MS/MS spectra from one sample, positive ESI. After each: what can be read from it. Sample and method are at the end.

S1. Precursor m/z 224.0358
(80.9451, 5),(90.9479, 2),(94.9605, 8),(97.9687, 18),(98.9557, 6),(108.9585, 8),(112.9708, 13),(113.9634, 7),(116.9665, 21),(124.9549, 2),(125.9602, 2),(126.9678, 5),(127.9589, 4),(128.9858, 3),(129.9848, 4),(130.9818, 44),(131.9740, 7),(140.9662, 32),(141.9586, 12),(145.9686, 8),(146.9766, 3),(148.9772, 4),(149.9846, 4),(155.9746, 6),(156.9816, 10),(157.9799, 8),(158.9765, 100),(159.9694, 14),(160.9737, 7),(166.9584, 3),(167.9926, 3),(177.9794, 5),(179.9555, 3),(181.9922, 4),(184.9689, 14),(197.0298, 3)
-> Likely inorganic or metal-containing ion. (p = 0.80). Eluted at 0.5 min.

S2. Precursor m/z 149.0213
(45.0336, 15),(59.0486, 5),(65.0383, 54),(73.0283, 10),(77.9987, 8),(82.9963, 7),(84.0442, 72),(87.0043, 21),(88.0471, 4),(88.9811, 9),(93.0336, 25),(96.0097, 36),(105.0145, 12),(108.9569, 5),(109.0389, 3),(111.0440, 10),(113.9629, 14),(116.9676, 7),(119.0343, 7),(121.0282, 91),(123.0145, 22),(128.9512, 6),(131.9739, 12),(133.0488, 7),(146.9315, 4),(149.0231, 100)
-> The ion is C8H5O3+. This scan alone may not settle the call. Eluted at 0.9 min.

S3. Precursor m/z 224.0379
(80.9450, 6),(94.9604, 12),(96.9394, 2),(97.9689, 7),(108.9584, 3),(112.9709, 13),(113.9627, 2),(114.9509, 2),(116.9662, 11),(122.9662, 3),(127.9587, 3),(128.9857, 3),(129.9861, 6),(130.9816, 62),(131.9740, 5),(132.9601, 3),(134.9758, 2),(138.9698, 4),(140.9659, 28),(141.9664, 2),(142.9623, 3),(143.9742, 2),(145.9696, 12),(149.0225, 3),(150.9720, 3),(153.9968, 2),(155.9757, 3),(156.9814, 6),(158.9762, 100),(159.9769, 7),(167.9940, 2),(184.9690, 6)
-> Likely inorganic or metal-containing ion. (p = 0.80). Eluted at 1.0 min.

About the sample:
Source: Taonia atomaria
Acquired on: LCMS-qTOF
Preparation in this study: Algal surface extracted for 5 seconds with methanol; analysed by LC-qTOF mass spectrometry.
Extract: methanol, 5 s surface rinse
Material: algal surface extract
Study: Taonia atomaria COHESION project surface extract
Keywords: Seaweed, Surface, Brown algae, Surface metabolites
MassIVE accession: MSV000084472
